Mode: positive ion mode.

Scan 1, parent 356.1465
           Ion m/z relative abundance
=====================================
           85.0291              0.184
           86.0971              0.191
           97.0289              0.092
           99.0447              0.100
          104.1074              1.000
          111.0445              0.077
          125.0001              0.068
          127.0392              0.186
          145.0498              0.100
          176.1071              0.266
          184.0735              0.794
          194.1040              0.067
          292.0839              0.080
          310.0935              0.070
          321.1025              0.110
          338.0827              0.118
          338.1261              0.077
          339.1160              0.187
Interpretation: Tentatively the lipid LPC 5:1;O (C13H26NO8P, [M+H]+). Elutes at 0.9 min.
Fragment ions: 85.0291 C4H5O2+; 86.0971 C5H12N+; 97.0289 C5H5O2+; 99.0447 C5H7O2+; 104.1074 C5H14NO+; 111.0445 C6H7O2+; 125.0001 C2H6O4P+; 127.0392 C6H7O3+; 145.0498 C6H9O4+; 176.1071 C11H14NO+; 184.0735 C5H15NO4P+

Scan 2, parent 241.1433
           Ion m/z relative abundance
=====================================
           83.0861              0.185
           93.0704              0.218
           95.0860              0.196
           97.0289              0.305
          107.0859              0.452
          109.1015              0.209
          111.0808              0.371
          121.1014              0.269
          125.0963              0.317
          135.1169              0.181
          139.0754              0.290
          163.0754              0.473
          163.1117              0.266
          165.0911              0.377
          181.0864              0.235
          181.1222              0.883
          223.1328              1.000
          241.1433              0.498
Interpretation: Ion C13H21O4+, likely [M+H]+ of C13H20O4; structure open. Elutes at 5.0 min.
Fragment ions: 83.0861 C6H11+; 93.0704 C7H9+; 95.0860 C7H11+; 97.0289 C5H5O2+; 107.0859 C8H11+; 109.1015 C8H13+; 111.0808 C7H11O+; 121.1014 C9H13+; 125.0963 C8H13O+; 135.1169 C10H15+; 139.0754 C8H11O2+; 163.0754 C10H11O2+ (C3H10O2 lost); 163.1117 C11H15O+ (C2H6O3 lost); 165.0911 C10H13O2+ (C3H8O2 lost); 181.0864 C10H13O3+ (C3H8O lost); 181.1222 C11H17O2+ (C2H4O2 lost); 223.1328 C13H19O3+ (H2O lost); 241.1433 C13H21O4+ (precursor)

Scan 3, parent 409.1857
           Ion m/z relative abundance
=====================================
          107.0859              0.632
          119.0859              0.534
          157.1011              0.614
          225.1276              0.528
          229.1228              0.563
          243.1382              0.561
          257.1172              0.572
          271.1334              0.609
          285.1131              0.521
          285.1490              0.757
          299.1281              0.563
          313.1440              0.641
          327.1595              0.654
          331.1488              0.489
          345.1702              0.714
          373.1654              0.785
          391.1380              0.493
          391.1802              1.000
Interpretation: Best ion formula, uncertain: C21H29O8+. Elutes at 6.0 min.
Fragment ions: 107.0859 C8H11+; 119.0859 C9H11+; 157.1011 C12H13+; 225.1276 C16H17O+; 229.1228 C15H17O2+; 243.1382 C16H19O2+; 257.1172 C16H17O3+; 271.1334 C17H19O3+; 285.1490 C18H21O3+; 299.1281 C18H19O4+; 313.1440 C19H21O4+ (C2H8O4 lost); 327.1595 C20H23O4+ (CH6O4 lost); 345.1702 C20H25O5+ (CH2O2 + H2O lost); 373.1654 C21H25O6+ (2 H2O lost)

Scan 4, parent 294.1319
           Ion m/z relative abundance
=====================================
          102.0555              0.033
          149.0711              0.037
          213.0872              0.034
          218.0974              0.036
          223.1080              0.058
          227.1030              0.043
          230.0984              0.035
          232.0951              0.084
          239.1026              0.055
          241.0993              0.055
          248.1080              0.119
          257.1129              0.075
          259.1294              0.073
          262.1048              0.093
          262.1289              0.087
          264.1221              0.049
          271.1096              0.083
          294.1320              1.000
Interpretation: Mass differences fit CH2O to 264.1221. By mass alone: 149.0711 C8H9N2O+, 102.0555 C4H8NO2+. No confident formula. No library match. Elutes at 0.9 min.

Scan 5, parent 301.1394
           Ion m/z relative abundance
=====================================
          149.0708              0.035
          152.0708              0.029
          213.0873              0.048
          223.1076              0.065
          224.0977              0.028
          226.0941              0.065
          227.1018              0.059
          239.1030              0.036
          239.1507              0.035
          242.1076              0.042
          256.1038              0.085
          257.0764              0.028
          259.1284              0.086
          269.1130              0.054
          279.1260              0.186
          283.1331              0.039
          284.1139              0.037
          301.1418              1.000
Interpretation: Ion C13H21N2O6+, likely [M+H]+ of C13H20N2O6; structure open. Elutes at 1.0 min.

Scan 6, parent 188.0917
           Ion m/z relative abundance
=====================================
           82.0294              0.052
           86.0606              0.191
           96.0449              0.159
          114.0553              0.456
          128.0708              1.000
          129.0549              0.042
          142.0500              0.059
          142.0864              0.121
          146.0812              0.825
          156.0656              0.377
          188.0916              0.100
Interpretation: Ion C8H14NO4+, likely [M+H]+ of C8H13NO4; structure open. A better scan would help confirm this. Elutes at 2.7 min.
Candidates for C8H13NO4 [M+H]+, with the chance of each: 8% methyl (2S,4R)-1-acetyl-4-hydroxypyrrolidine-2-carboxylate, COC(=O)C1CC(O)CN1C(C)=O; 6% methyl (Z)-2-acetamido-4-methoxybut-2-enoate, COCC=C(NC(C)=O)C(=O)OC; 86% something else
Fragment ions: 82.0294 C4H4NO+; 86.0606 C4H8NO+; 96.0449 C5H6NO+ (C3H8O3 lost); 114.0553 C5H8NO2+ (C3H6O2 lost); 128.0708 C6H10NO2+ (C2H4O2 lost); 129.0549 C6H9O3+ (C2H5NO lost); 142.0500 C6H8NO3+ (C2H6O lost); 142.0864 C7H12NO2+ (CH2O2 lost); 146.0812 C6H12NO3+ (C2H2O lost); 156.0656 C7H10NO3+ (CH4O lost); 188.0916 C8H14NO4+ (precursor)

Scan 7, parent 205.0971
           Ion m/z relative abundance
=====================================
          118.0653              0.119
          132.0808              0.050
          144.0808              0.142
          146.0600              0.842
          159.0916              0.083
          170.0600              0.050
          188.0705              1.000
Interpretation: Likely Tryptophan, NC(Cc1c[nH]c2ccccc12)C(=O)O (C11H12N2O2, [M+H]+). Likely class: Indoles and derivatives. Elutes at 2.6 min.
Candidates for C11H12N2O2 [M+H]+, with the chance of each: 84% Tryptophan, NC(Cc1c[nH]c2ccccc12)C(=O)O; 16% something else
Fragment ions: 118.0653 C8H8N+ (*c1c[nH]c2ccccc12); 132.0808 C9H10N+ (*Cc1c[nH]c2ccccc12); 144.0808 C10H10N+ (CH3NO2 lost); 146.0600 C9H8NO+ (C2H5NO lost); 159.0916 C10H11N2+ tryptophan immonium; 170.0600 C11H8NO+ (H2O + NH3 lost); 188.0705 C11H10NO2+ (NH3 lost)

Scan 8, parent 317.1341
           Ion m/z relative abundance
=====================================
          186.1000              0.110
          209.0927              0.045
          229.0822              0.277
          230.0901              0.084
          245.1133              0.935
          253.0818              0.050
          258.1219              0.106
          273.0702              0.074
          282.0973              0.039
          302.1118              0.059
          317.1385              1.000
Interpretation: Candidate ion formulas, none certain: C13H21N2O7+ (score 0.63, explains 84%). The first would be C13H20N2O7 as [M+H]+. Assuming C13H21N2O7+: fragment formulas: 282.0973 C13H16NO6+, 253.0818 C11H13N2O5+, 245.1133 C10H17N2O5+, 229.0822 C9H13N2O5+, 209.0927 C10H13N2O3+. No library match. Elutes at 1.0 min.

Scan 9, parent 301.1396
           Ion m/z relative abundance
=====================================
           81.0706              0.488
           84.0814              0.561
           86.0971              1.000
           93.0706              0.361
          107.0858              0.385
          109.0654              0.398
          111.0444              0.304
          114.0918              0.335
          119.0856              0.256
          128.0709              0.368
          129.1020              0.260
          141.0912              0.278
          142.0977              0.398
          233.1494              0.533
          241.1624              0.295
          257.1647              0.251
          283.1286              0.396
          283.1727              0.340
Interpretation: Best ion formula, uncertain: C13H21N2O6+. Another ion of the same compound would help confirm this. Elutes at 0.6 min.
Fragment ions: 81.0706 C6H9+; 84.0814 C5H10N+; 86.0971 C5H12N+; 93.0706 C7H9+; 107.0858 C8H11+; 109.0654 C7H9O+; 111.0444 C6H7O2+; 114.0918 C6H12NO+; 119.0856 C9H11+; 128.0709 C6H10NO2+; 129.1020 C6H13N2O+; 141.0912 C8H13O2+

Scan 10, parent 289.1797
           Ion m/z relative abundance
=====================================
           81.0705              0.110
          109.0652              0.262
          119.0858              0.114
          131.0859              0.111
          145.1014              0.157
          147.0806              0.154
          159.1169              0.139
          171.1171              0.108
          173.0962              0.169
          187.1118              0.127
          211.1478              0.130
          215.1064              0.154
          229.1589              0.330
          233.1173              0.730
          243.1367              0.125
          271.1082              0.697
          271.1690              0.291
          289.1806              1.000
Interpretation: Best ion formula, uncertain: C18H25O3+. Elutes at 6.2 min.
Fragment ions: 81.0705 C6H9+; 109.0652 C7H9O+; 119.0858 C9H11+; 131.0859 C10H11+; 145.1014 C11H13+; 147.0806 C10H11O+; 159.1169 C12H15+; 171.1171 C13H15+; 173.0962 C12H13O+; 187.1118 C13H15O+; 211.1478 C16H19+ (C2H6O3 lost); 215.1064 C14H15O2+ (C4H10O lost); 229.1589 C16H21O+ (C2H4O2 lost); 233.1173 C14H17O3+ (C4H8 lost); 289.1806 C18H25O3+ (precursor)

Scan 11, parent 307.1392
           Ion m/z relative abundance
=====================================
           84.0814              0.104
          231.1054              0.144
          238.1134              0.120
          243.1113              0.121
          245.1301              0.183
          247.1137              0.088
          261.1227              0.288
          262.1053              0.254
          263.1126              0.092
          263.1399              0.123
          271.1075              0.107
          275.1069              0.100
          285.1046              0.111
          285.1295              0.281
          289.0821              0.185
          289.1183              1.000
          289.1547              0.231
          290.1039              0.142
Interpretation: By mass alone: 84.0814 C5H10N+. No confident formula. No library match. Elutes at 2.0 min.

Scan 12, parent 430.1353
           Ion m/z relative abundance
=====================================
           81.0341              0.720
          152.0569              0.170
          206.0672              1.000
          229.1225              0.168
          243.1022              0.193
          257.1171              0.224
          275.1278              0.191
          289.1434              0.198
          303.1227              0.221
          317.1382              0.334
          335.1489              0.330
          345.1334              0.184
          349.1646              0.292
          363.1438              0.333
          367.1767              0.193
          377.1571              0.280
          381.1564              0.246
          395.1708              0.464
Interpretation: By mass alone: 81.0341 C5H5O+. No confident formula. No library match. Elutes at 6.5 min.

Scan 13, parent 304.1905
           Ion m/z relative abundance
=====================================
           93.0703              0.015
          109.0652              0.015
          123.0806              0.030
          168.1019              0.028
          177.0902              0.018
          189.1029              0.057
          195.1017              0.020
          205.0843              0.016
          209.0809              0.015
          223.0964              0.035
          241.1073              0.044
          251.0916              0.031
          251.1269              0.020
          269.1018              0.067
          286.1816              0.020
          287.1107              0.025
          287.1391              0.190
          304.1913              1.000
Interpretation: Best ion formula, uncertain: C18H26NO3+. Elutes at 3.5 min.

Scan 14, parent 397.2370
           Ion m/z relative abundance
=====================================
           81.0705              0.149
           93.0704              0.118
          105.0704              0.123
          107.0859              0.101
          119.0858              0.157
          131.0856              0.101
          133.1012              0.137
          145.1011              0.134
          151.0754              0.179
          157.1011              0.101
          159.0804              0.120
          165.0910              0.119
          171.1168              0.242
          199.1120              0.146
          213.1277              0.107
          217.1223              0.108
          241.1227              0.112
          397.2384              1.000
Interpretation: Ion C25H33O4+, likely [M+H]+ of C25H32O4; structure open. Elutes at 7.1 min.
Fragment ions: 81.0705 C6H9+; 93.0704 C7H9+; 105.0704 C8H9+; 107.0859 C8H11+; 119.0858 C9H11+; 131.0856 C10H11+; 133.1012 C10H13+; 145.1011 C11H13+; 151.0754 C9H11O2+; 157.1011 C12H13+; 159.0804 C11H11O+; 165.0910 C10H13O2+; 171.1168 C13H15+; 199.1120 C14H15O+; 213.1277 C15H17O+; 217.1223 C14H17O2+; 241.1227 C16H17O2+; 397.2384 C25H33O4+ (precursor)

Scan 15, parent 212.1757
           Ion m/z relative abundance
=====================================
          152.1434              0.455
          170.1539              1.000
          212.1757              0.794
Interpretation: Ion C11H22N3O+, likely [M+H]+ of C11H21N3O; structure open. Elutes at 5.5 min.
Fragment ions: 152.1434 C10H18N+ (CH4N2O lost); 170.1539 C10H20NO+ (CH2N2 lost); 212.1757 C11H22N3O+ (precursor)

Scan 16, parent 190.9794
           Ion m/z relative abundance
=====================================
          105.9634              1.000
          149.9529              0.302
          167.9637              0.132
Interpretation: Reads as inorganic or metal-containing ion. Elutes at 0.5 min.

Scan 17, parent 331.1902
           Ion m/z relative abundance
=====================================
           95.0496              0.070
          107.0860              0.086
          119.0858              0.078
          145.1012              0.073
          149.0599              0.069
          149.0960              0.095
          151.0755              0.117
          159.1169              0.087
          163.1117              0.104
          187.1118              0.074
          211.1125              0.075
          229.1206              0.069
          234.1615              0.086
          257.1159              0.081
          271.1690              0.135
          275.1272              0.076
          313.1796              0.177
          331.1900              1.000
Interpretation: Ion formula C20H27O4+; adduct and structure open. Elutes at 7.3 min.
Fragment ions: 95.0496 C6H7O+; 107.0860 C8H11+; 119.0858 C9H11+; 145.1012 C11H13+; 149.0599 C9H9O2+; 149.0960 C10H13O+; 151.0755 C9H11O2+; 159.1169 C12H15+; 163.1117 C11H15O+; 187.1118 C13H15O+; 211.1125 C15H15O+; 234.1615 C15H22O2+•; 331.1900 C20H27O4+ (precursor)

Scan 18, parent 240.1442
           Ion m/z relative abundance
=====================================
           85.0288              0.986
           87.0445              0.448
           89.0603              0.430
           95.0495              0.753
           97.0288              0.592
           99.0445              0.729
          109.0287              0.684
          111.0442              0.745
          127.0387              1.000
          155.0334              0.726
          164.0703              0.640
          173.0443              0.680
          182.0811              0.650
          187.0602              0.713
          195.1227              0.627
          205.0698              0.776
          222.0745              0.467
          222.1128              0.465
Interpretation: Best ion formula, uncertain: C9H22NO6+. Another ion of the same compound would help confirm this. Elutes at 0.8 min.
Fragment ions: 85.0288 C4H5O2+; 87.0445 C4H7O2+; 89.0603 C4H9O2+; 95.0495 C6H7O+; 97.0288 C5H5O2+; 99.0445 C5H7O2+; 109.0287 C6H5O2+; 111.0442 C6H7O2+; 127.0387 C6H7O3+; 195.1227 C8H19O5+ (CH3NO lost)

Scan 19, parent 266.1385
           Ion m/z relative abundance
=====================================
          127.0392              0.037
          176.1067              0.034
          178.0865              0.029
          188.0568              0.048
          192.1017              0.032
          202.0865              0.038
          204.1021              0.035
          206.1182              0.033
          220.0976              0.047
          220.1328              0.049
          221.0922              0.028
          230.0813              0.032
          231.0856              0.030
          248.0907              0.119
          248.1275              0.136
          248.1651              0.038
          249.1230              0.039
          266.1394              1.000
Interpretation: Ion formula C14H20NO4+; adduct and structure open. Elutes at 1.5 min.

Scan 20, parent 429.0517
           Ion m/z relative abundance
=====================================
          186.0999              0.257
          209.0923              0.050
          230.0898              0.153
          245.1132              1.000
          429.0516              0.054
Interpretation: Candidate ion formulas, none certain: C17H18ClN2O7S+ (score 0.44, explains 69%). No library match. Elutes at 2.8 min.

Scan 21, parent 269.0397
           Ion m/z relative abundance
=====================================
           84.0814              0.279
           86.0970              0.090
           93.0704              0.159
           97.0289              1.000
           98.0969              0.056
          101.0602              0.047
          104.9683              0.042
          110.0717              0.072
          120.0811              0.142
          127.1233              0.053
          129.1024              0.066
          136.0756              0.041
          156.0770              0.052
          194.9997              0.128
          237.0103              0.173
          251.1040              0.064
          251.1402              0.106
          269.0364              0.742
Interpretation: By mass alone: 97.0289 C5H5O2+. Candidate ion formulas, none certain: C10H9N2O7+ (score 0.34, explains 28%). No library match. Elutes at 0.6 min.

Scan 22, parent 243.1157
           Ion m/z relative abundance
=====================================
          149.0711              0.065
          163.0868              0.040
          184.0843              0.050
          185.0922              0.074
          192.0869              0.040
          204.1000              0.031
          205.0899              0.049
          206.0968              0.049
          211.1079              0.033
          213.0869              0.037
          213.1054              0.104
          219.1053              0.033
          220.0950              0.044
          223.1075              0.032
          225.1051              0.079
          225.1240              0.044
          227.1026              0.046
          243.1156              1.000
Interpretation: Mass differences fit H2O to 225.1051, CH2O to 213.1054. No confident formula. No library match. Elutes at 0.8 min.

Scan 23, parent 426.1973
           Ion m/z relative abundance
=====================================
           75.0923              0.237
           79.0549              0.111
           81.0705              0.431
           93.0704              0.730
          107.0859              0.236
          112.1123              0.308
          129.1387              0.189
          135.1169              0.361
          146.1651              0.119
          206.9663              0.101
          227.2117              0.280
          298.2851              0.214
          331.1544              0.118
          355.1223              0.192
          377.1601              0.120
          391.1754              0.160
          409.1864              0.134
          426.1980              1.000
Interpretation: By mass alone: 135.1169 C10H15+, 129.1387 C7H17N2+, 112.1123 C7H14N+, 107.0859 C8H11+, 93.0704 C7H9+, 81.0705 C6H9+, 79.0549 C6H7+, 75.0923 C3H11N2+. No confident formula. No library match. Elutes at 7.4 min.

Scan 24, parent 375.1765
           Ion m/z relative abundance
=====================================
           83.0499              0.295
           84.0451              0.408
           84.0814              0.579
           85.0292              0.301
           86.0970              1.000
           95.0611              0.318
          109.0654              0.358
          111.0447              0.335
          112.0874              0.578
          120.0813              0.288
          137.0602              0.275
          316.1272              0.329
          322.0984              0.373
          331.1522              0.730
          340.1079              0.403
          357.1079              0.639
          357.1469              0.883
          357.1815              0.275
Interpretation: Ion C16H27N2O8+, likely [M+H]+ of C16H26N2O8; structure open. A better scan would help confirm this. Elutes at 0.6 min.
Fragment ions: 83.0499 C5H7O+; 84.0451 C4H6NO+; 84.0814 C5H10N+; 85.0292 C4H5O2+; 86.0970 C5H12N+; 95.0611 C5H7N2+; 109.0654 C7H9O+; 111.0447 C6H7O2+; 120.0813 C8H10N+; 137.0602 C8H9O2+; 316.1272 C13H20N2O7+•

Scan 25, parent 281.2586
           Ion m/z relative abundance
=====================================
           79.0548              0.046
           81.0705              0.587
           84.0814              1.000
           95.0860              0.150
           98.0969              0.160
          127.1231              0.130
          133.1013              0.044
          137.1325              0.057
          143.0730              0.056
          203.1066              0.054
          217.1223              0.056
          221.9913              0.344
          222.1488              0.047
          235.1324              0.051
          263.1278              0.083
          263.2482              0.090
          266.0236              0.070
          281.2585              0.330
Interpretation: Ion C17H33N2O+, likely [M+H]+ of C17H32N2O; structure open. Elutes at 5.4 min.
Fragment ions: 79.0548 C6H7+; 81.0705 C6H9+; 84.0814 C5H10N+; 95.0860 C7H11+; 98.0969 C6H12N+; 127.1231 C7H15N2+; 133.1013 C10H13+; 137.1325 C10H17+; 263.2482 C17H31N2+ (H2O lost); 281.2585 C17H33N2O+ (precursor)

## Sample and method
Source given for the study: environmental samples
Instrument: Q Exactive
Preparation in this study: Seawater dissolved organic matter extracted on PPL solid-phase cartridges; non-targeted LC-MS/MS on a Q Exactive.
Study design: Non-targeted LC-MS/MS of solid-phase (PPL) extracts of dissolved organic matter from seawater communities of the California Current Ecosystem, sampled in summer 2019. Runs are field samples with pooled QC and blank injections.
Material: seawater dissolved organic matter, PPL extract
Extract: PPL solid-phase extraction
Setting: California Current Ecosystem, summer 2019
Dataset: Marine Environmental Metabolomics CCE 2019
